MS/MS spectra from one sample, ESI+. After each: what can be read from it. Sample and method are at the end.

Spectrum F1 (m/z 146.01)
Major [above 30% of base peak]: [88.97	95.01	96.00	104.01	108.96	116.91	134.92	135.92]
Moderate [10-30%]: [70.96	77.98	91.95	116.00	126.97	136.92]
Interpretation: Likely inorganic or metal-containing ion. A better scan would help confirm this. Confidence 0.76. Eluted at 2.5 min.

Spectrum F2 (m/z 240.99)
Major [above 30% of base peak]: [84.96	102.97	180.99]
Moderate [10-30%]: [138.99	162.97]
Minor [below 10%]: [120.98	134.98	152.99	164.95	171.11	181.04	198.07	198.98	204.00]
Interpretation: Likely inorganic or metal-containing ion. Confidence 0.80. Eluted at 2.6 min.

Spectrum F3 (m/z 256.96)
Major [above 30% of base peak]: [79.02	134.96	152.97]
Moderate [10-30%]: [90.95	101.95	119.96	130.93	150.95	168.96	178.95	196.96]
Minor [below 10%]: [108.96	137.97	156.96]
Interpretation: Likely inorganic or metal-containing ion. Confidence 0.80. Eluted at 2.4 min.

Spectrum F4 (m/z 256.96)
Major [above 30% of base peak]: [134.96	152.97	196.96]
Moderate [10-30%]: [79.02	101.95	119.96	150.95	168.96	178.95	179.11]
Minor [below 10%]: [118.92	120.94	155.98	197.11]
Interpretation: Likely inorganic or metal-containing ion. A better scan would help confirm this. Confidence 0.78. Eluted at 2.4 min.

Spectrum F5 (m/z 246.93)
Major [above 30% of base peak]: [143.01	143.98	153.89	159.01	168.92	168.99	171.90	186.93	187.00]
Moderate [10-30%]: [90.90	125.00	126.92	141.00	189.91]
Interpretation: Likely inorganic or metal-containing ion. A better scan would help confirm this. Confidence 0.78. Eluted at 2.4 min.

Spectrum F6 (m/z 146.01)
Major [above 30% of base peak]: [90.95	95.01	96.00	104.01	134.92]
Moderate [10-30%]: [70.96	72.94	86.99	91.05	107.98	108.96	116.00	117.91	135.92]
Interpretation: Likely inorganic or metal-containing ion. Confidence 0.80. Eluted at 2.8 min.

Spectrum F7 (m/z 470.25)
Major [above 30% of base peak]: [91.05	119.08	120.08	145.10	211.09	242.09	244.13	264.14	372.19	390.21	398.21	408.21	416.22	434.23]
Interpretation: Tentative composition C27H36NO6+. Confidence 0.55. Eluted at 2.9 min.

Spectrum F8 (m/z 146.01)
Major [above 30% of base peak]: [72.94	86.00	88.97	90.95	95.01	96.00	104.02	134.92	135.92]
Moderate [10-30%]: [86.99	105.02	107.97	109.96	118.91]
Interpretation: Likely inorganic or metal-containing ion. A better scan would help confirm this. Confidence 0.70. Eluted at 3.1 min.

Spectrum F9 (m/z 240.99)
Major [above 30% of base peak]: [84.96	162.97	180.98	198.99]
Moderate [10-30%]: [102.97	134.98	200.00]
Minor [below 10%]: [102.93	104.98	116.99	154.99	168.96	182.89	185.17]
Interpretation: Likely inorganic or metal-containing ion. Confidence 0.80. Eluted at 2.6 min.

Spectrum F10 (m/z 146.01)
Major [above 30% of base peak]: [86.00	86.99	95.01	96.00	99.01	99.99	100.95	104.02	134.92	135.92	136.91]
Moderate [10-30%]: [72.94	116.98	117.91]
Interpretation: Likely inorganic or metal-containing ion. A better scan would help confirm this. Confidence 0.56. Eluted at 3.3 min.

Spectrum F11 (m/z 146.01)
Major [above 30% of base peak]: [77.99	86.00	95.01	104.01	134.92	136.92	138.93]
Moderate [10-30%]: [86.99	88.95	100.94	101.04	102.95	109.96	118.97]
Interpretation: Likely inorganic or metal-containing ion. A better scan would help confirm this. Confidence 0.77. Eluted at 2.8 min.

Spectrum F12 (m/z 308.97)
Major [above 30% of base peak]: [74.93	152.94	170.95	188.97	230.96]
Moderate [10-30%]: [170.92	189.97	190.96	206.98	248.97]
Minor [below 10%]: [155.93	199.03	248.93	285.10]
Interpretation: Likely inorganic or metal-containing ion. Confidence 0.80. Eluted at 2.5 min.

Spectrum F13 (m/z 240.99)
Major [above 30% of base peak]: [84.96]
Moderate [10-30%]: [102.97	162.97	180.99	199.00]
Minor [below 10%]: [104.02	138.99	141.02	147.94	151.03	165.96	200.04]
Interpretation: Likely inorganic or metal-containing ion. Confidence 0.80. Eluted at 3.0 min.

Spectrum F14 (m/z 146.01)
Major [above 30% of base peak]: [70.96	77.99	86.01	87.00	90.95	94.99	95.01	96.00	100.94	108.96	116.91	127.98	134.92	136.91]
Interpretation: Likely inorganic or metal-containing ion. A better scan would help confirm this. Confidence 0.75. Eluted at 2.5 min.

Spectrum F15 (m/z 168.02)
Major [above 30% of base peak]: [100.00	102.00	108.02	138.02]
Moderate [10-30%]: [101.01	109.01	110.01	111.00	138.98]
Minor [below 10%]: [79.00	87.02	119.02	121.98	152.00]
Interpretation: Probably not a sample metabolite as such: magnesium adduct ion, MgC5H8N2OS+. Confidence 0.67. Eluted at 2.7 min.

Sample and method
Instrument: Maxis II HD Bruker q-TOF
Run type: standard
Study: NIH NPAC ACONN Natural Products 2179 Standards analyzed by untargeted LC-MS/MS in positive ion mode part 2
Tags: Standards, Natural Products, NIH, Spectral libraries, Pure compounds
